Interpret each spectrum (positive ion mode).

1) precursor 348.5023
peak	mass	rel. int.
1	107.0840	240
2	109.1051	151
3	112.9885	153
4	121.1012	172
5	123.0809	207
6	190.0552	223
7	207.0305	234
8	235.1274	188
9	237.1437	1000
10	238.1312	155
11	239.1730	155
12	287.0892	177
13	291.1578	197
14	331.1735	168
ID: Small ions: 123.0809 C8H11O+, 121.1012 C9H13+. Formula: undetermined. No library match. tR 217 s.

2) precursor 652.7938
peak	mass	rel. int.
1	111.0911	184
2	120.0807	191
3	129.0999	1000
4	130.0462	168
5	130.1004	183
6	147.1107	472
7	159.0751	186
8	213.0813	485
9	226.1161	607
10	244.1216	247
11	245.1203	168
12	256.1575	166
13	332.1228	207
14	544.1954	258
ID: Small ions: 120.0807 C8H10N+, 111.0911 C6H11N2+. Possible markers: 120.0807 (phenylalanine immonium). Formula: undetermined. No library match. tR 147 s.

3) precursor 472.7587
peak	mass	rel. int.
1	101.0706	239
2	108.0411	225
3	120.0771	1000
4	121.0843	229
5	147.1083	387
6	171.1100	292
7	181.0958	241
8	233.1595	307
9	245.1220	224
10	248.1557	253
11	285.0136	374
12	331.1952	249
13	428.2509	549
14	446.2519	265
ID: Small ions: 121.0843 C5H13O3+, 101.0706 C4H9N2O+. Formula: undetermined. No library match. tR 161 s.

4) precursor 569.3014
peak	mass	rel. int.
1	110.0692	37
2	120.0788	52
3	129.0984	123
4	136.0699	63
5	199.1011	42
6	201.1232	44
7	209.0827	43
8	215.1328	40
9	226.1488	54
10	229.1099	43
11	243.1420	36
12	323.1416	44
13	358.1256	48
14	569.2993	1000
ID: Formula: undetermined. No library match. tR 158 s.

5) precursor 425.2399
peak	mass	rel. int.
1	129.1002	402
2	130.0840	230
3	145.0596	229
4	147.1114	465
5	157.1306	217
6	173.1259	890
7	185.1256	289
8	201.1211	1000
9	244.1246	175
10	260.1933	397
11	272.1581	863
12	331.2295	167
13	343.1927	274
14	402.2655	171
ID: Small ions: 147.1114 C6H15N2O2+, 145.0596 C5H9N2O3+. Formula: undetermined. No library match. tR 154 s.

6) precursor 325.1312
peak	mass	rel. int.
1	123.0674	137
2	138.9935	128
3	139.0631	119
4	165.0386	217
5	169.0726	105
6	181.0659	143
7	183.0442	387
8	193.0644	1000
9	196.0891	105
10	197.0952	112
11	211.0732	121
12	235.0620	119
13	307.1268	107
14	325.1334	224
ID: Mass differences fit C5H7NO3 to 196.0891. Candidate ion formulas, none certain: C15H22N2O4P+ (74% of fragment height). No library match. tR 180 s.

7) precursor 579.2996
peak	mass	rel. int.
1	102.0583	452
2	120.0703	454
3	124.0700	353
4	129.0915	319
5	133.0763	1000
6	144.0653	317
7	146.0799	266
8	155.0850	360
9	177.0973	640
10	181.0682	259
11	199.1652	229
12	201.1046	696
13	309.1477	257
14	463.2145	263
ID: Small ions: 155.0850 C12H11+, 146.0799 C6H12NO3+, 144.0653 C6H10NO3+, 129.0915 C7H13O2+. Formula: undetermined. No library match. tR 182 s.

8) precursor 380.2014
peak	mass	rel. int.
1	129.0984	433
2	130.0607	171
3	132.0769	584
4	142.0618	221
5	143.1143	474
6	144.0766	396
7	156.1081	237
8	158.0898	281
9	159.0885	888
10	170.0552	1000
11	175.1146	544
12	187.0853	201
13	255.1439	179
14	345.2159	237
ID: Formula: undetermined. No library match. tR 159 s.

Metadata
Source: Homo sapiens
Acquired on: maXis
Material: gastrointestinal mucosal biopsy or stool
Method: organic extract, maXis
Project: Human dataset
